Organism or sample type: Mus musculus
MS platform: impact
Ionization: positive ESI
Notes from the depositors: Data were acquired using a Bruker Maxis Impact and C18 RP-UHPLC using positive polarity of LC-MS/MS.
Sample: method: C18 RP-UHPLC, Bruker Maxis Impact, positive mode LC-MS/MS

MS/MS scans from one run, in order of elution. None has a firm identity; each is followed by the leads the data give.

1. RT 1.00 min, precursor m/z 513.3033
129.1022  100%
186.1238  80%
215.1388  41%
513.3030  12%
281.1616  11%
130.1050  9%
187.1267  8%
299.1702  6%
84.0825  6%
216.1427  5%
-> C23H41N6O7+; most likely C23H40N6O7 as [M+H]+. No structure assigned.
Ranked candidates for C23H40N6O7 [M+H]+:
- 0.13 CC(=O)NC(C)C(=O)NCC(=O)NC(CCCCN)C(=O)N1CCCC1C(=O)NC(C(=O)O)C(C)C (in silico)
- 0.87 something else
Peak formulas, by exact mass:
- m/z 186.1238 C8H16N3O2+
- m/z 215.1388 C10H19N2O3+
- m/z 299.1702 C13H23N4O4+
- m/z 513.3030 precursor

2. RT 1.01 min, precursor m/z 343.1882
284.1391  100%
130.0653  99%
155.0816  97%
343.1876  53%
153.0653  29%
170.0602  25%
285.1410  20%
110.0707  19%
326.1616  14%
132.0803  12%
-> Tentatively NC(N)=NCCCC1NC(=O)C(Cc2c[nH]c3ccccc23)NC1=O or a related isomer (C17H22N6O2, [M+H]+). Class: Indoles and derivatives.
Ranked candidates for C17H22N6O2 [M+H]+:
- 0.53 NC(N)=NCCCC1NC(=O)C(Cc2c[nH]c3ccccc23)NC1=O
- 0.47 something else
Peak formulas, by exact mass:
- m/z 110.0707 C5H8N3+
- m/z 130.0653 C9H8N+
- m/z 132.0803 C9H10N+
- m/z 153.0653 C7H9N2O2+
- m/z 155.0816 C7H11N2O2+
- m/z 170.0602 C11H8NO+
- m/z 284.1391 C16H18N3O2+ loss of CH5N3
- m/z 326.1616 C17H20N5O2+ loss of NH3
- m/z 343.1876 precursor

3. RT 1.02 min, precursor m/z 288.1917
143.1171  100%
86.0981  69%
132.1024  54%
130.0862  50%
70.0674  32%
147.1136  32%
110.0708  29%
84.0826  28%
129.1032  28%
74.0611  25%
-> C13H26N3O4+; most likely C13H25N3O4 as [M+H]+. No structure assigned.
Ranked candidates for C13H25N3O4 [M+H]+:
- 0.20 Gly-Ile-Val, CCC(C)C(NC(=O)CN)C(=O)NC(C(=O)O)C(C)C
- 0.13 Gly-Val-Ile, CCC(C)C(NC(=O)C(NC(=O)CN)C(C)C)C(=O)O
- 0.11 Val-Gly-Ile, CCC(C)C(NC(=O)CNC(=O)C(N)C(C)C)C(=O)O
- 0.06 Val-Gly-Leu, CC(C)CC(NC(=O)CNC(=O)C(N)C(C)C)C(=O)O
- 0.50 something else
Peak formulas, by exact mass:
- m/z 110.0708 C5H8N3+
- m/z 130.0862 C6H12NO2+
- m/z 132.1024 C6H14NO2+
- m/z 143.1171 C7H15N2O+
- m/z 147.1136 C6H15N2O2+

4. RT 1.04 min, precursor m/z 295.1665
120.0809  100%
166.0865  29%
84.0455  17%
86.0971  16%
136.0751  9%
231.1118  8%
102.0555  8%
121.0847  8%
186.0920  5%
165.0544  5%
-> C15H23N2O4+; most likely C15H22N2O4 as [M+H]+. No structure assigned.
Ranked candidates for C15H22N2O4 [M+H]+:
- 0.14 2-(6-aminohexanoylamino)-3-(4-hydroxyphenyl)propanoic acid, NCCCCCC(=O)NC(Cc1ccc(O)cc1)C(=O)O
- 0.13 H-Leu-Tyr-OH, CC(C)CC(N)C(=O)NC(Cc1ccc(O)cc1)C(=O)O
- 0.04 Ile-Tyr, CCC(C)C(N)C(=O)NC(Cc1ccc(O)cc1)C(=O)O
- 0.69 something else
Peak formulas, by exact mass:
- m/z 86.0971 C5H12N+
- m/z 102.0555 C4H8NO2+
- m/z 136.0751 C8H10NO+
- m/z 165.0544 C9H9O3+
- m/z 166.0865 C9H12NO2+
- m/z 186.0920 C12H12NO+
- m/z 231.1118 C13H15N2O2+ loss of C2H8O2

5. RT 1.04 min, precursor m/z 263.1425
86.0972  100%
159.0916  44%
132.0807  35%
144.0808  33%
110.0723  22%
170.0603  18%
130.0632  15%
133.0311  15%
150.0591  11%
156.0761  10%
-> C11H23N2O3S+; most likely C11H22N2O3S as [M+H]+. No structure assigned. A better scan would help confirm this.
Peak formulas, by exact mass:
- m/z 86.0972 C5H12N+
- m/z 132.0807 C9H10N+
- m/z 133.0311 C5H9O2S+
- m/z 144.0808 C10H10N+
- m/z 150.0591 C5H12NO2S+
- m/z 159.0916 C10H11N2+

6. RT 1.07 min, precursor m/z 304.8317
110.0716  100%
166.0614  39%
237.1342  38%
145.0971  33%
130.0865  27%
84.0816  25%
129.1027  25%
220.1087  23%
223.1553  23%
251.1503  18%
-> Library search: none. No formula scored well.

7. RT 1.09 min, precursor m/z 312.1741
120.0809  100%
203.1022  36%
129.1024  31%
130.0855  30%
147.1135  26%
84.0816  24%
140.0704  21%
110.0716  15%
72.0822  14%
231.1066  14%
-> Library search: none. No formula scored well. Fragments with one fitting formula: 140.0704 C7H10NO2+.

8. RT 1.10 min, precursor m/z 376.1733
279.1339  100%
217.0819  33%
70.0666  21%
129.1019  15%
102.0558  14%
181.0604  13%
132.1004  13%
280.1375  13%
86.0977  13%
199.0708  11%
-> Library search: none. No formula scored well.

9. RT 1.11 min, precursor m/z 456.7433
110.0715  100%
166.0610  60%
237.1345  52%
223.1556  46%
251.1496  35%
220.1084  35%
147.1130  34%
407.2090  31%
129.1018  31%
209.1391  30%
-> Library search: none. No formula scored well.

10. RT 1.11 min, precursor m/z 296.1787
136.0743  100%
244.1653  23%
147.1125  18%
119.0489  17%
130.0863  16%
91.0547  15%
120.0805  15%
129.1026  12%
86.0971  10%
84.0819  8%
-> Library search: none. No formula scored well. Fragments with one fitting formula: 91.0547 C7H7+, 86.0971 C5H12N+.

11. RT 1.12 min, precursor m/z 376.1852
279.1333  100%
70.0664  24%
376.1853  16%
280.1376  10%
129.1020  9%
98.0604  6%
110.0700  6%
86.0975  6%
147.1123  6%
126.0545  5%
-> Tentatively Pro-Pro-Tyr, O=C(O)C(Cc1ccc(O)cc1)NC(=O)C1CCCN1C(=O)C1CCCN1 or a related isomer (C19H25N3O5, [M+H]+).
Ranked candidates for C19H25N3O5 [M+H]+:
- 0.65 Pro-Pro-Tyr, O=C(O)C(Cc1ccc(O)cc1)NC(=O)C1CCCN1C(=O)C1CCCN1
- 0.35 something else
Peak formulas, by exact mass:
- m/z 98.0604 C5H8NO+
- m/z 126.0545 C6H8NO2+
- m/z 147.1123 C6H15N2O2+
- m/z 279.1333 C14H19N2O4+ loss of C5H7NO
- m/z 376.1853 precursor

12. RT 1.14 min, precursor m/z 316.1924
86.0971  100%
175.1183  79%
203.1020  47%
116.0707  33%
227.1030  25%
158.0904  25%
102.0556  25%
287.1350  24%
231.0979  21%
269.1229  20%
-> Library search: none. No formula scored well. Fragments with one fitting formula: 116.0707 C5H10NO2+, 102.0556 C4H8NO2+, 86.0971 C5H12N+.

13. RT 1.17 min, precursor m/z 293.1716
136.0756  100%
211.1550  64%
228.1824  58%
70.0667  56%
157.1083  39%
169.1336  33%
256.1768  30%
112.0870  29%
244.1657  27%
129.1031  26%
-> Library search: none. No formula scored well. Fragments with one fitting formula: 169.1336 C9H17N2O+.

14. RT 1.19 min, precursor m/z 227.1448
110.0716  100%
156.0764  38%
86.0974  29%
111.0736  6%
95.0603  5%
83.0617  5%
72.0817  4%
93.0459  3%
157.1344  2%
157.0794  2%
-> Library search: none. No formula scored well.

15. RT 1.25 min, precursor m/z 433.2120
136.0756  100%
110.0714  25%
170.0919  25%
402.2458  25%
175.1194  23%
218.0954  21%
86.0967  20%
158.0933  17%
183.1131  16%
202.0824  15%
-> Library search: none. No formula scored well. Fragments with one fitting formula: 170.0919 C7H12N3O2+, 136.0756 C8H10NO+, 86.0967 C5H12N+.

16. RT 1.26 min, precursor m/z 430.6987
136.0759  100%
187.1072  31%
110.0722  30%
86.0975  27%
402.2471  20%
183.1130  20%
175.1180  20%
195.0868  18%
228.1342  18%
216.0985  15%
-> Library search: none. No formula scored well. Fragments with one fitting formula: 136.0759 C8H10NO+.

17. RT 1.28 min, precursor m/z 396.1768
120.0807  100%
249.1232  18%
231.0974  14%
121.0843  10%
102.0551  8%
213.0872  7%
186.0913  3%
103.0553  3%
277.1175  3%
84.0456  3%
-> Tentatively Phe-Glu-Thr, CC(O)C(NC(=O)C(CCC(=O)O)NC(=O)C(N)Cc1ccccc1)C(=O)O or a related isomer (C18H25N3O7, [M+H]+).
Ranked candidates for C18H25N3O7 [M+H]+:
- 0.40 Phe-Glu-Thr, CC(O)C(NC(=O)C(CCC(=O)O)NC(=O)C(N)Cc1ccccc1)C(=O)O
- 0.20 Glu-Phe-Thr, CC(O)C(NC(=O)C(Cc1ccccc1)NC(=O)C(N)CCC(=O)O)C(=O)O
- 0.40 something else
Peak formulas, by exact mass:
- m/z 102.0551 C4H8NO2+
- m/z 213.0872 C9H13N2O4+
- m/z 231.0974 C9H15N2O5+
- m/z 249.1232 C13H17N2O3+

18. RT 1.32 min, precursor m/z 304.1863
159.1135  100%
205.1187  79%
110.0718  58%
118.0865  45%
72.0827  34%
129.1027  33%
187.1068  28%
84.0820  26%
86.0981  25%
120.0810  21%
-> Ion formula probably C13H26N3O5+.
Ranked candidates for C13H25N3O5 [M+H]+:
- 0.21 Ser-Val-Val, CC(C)C(NC(=O)C(NC(=O)C(N)CO)C(C)C)C(=O)O
- 0.10 Val-Ser-Val, CC(C)C(N)C(=O)NC(CO)C(=O)NC(C(=O)O)C(C)C
- 0.69 something else
Peak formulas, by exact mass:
- m/z 110.0718 C5H8N3+
- m/z 118.0865 C5H12NO2+
- m/z 159.1135 C7H15N2O2+
- m/z 187.1068 C8H15N2O3+
- m/z 205.1187 C8H17N2O4+ loss of C5H9NO

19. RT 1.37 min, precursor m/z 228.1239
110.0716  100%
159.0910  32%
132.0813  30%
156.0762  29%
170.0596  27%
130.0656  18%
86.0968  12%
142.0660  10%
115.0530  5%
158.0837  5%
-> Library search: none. Ranked ion formulas (unconfirmed): C12H14N5+ 0.36. Fragments with one fitting formula: 159.0910 C10H11N2+, 86.0968 C5H12N+.

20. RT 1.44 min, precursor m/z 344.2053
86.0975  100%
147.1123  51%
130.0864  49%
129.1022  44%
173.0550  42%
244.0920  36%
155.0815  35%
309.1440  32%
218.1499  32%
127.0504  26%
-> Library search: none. No formula scored well. Fragments with one fitting formula: 155.0815 C7H11N2O2+, 147.1123 C6H15N2O2+, 130.0864 C6H12NO2+.

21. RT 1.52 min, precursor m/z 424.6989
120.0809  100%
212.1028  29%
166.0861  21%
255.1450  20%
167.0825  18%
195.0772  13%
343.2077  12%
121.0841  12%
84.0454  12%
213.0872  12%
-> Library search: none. No formula scored well.

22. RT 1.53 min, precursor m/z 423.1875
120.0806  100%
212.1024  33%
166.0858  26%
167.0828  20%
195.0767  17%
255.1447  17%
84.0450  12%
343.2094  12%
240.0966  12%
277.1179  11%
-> C19H27N4O7+; most likely C19H26N4O7 as [M+H]+. No structure assigned.
Ranked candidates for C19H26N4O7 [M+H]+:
- 0.15 Glu-Gln-Phe, NC(=O)CCC(NC(=O)C(N)CCC(=O)O)C(=O)NC(Cc1ccccc1)C(=O)O
- 0.09 Gln-Glu-Phe, NC(=O)CCC(N)C(=O)NC(CCC(=O)O)C(=O)NC(Cc1ccccc1)C(=O)O
- 0.76 something else
Peak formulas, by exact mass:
- m/z 84.0450 C4H6NO+
- m/z 166.0858 C9H12NO2+
- m/z 195.0767 C9H11N2O3+
- m/z 212.1024 C9H14N3O3+
- m/z 240.0966 C10H14N3O4+
- m/z 277.1179 C14H17N2O4+

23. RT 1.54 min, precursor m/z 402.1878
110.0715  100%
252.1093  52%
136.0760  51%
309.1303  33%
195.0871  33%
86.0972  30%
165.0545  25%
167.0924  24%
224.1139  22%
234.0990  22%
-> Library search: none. No formula scored well. Fragments with one fitting formula: 136.0760 C8H10NO+.

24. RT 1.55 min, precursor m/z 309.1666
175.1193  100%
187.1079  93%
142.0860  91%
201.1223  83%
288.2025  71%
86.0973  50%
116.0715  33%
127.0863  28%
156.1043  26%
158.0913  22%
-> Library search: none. No formula scored well. Fragments with one fitting formula: 142.0860 C7H12NO2+.

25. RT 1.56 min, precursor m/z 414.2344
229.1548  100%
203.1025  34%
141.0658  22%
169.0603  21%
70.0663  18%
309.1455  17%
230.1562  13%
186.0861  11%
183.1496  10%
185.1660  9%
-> Ion formula probably C18H32N5O6+. Another ion of the same compound would help confirm this.
Peak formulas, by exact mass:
- m/z 141.0658 C6H9N2O2+
- m/z 169.0603 C7H9N2O3+
- m/z 183.1496 C10H19N2O+
- m/z 203.1025 C8H15N2O4+
- m/z 229.1548 C11H21N2O3+
- m/z 309.1455 C15H21N2O5+

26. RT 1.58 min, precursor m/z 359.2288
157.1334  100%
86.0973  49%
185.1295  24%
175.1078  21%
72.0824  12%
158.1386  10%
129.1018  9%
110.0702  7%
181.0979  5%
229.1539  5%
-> Ion formula probably C16H31N4O5+. A better scan would help confirm this.
Ranked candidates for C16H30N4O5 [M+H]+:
- 0.10 CC(C)CC(N)C(=O)NC(C)C(=O)NCC(=O)NC(C(=O)O)C(C)C
- 0.90 something else
Peak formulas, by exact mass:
- m/z 86.0973 C5H12N+
- m/z 110.0702 C5H8N3+
- m/z 157.1334 C8H17N2O+
- m/z 175.1078 C7H15N2O3+
- m/z 181.0979 C9H13N2O2+
- m/z 229.1539 C11H21N2O3+

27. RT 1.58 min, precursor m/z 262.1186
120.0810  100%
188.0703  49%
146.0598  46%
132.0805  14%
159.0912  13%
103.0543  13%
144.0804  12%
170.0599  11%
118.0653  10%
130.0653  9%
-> [M+H]+ of C13H15N3O3; probably Glycyl-tryptophan, NCC(=O)NC(Cc1c[nH]c2ccccc12)C(=O)O or a near isomer. Class: Carboxylic acids and derivatives.
Ranked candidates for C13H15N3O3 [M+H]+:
- 0.70 Glycyl-tryptophan, NCC(=O)NC(Cc1c[nH]c2ccccc12)C(=O)O
- 0.30 something else
Peak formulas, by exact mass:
- m/z 103.0543 C8H7+
- m/z 118.0653 C8H8N+
- m/z 130.0653 C9H8N+
- m/z 132.0805 C9H10N+
- m/z 144.0804 C10H10N+
- m/z 146.0598 C9H8NO+
- m/z 159.0912 C10H11N2+
- m/z 170.0599 C11H8NO+ loss of C2H8N2O2
- m/z 188.0703 C11H10NO2+ loss of C2H6N2O

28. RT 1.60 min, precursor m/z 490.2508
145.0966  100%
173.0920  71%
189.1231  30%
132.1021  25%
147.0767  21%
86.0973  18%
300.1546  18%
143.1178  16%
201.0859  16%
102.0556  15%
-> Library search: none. No formula scored well. Fragments with one fitting formula: 173.0920 C7H13N2O3+, 145.0966 C6H13N2O2+, 143.1178 C7H15N2O+, 132.1021 C6H14NO2+, 102.0556 C4H8NO2+.

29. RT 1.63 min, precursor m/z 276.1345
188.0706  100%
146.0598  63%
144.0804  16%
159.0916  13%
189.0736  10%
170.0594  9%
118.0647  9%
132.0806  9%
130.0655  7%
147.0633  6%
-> [M+H]+ of C14H17N3O3; probably Alanyl-tryptophan, CC(N)C(=O)NC(Cc1c[nH]c2ccccc12)C(=O)O or a near isomer.
Ranked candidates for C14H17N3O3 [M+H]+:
- 0.71 Alanyl-tryptophan, CC(N)C(=O)NC(Cc1c[nH]c2ccccc12)C(=O)O
- 0.29 something else
Peak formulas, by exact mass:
- m/z 118.0647 C8H8N+
- m/z 130.0655 C9H8N+
- m/z 132.0806 C9H10N+
- m/z 144.0804 C10H10N+
- m/z 146.0598 C9H8NO+
- m/z 159.0916 C10H11N2+
- m/z 170.0594 C11H8NO+
- m/z 188.0706 C11H10NO2+ loss of C3H8N2O

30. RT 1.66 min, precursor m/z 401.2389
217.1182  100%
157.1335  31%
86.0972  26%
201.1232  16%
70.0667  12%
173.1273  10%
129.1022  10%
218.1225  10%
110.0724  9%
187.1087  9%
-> C18H33N4O6+; most likely C18H32N4O6 as [M+H]+. No structure assigned.
Ranked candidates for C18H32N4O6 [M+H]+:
- 0.11 Ala-Leu-Thr-Pro, CC(C)CC(NC(=O)C(C)N)C(=O)NC(C(=O)N1CCCC1C(=O)O)C(C)O
- 0.04 CCC(C)C(NC(=O)C(C)N)C(=O)N1CCCC1C(=O)NC(C(=O)O)C(C)O (in silico)
- 0.03 CCC(C)C(N)C(=O)NC(C)C(=O)N1CCCC1C(=O)NC(C(=O)O)C(C)O (in silico)
- 0.03 CC(C)CC(N)C(=O)NC(C)C(=O)N1CCCC1C(=O)NC(C(=O)O)C(C)O (in silico)
- 0.03 CC(C)CC(NC(=O)C(C)N)C(=O)N1CCCC1C(=O)NC(C(=O)O)C(C)O (in silico)
- 0.76 something else
Peak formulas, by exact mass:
- m/z 86.0972 C5H12N+
- m/z 157.1335 C8H17N2O+
- m/z 173.1273 C8H17N2O2+
- m/z 201.1232 C9H17N2O3+
- m/z 217.1182 C9H17N2O4+

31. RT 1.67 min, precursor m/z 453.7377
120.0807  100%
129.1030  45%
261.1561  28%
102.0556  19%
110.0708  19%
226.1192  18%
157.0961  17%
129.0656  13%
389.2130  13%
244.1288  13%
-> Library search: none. No formula scored well. Fragments with one fitting formula: 129.0656 C5H9N2O2+, 110.0708 C5H8N3+, 102.0556 C4H8NO2+.

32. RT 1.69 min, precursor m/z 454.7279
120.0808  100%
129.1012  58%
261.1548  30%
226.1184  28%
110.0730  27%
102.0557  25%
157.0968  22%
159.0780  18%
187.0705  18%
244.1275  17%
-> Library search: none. No formula scored well.

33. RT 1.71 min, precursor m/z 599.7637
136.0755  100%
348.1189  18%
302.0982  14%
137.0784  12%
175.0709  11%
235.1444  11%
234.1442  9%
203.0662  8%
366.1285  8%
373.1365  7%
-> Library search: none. No formula scored well. Fragments with one fitting formula: 136.0755 C8H10NO+.

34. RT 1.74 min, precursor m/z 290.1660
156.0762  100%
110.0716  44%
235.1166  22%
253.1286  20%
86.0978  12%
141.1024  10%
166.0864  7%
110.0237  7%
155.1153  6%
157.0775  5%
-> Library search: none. No formula scored well. Fragments with one fitting formula: 156.0762 C6H10N3O2+, 141.1024 C7H13N2O+.
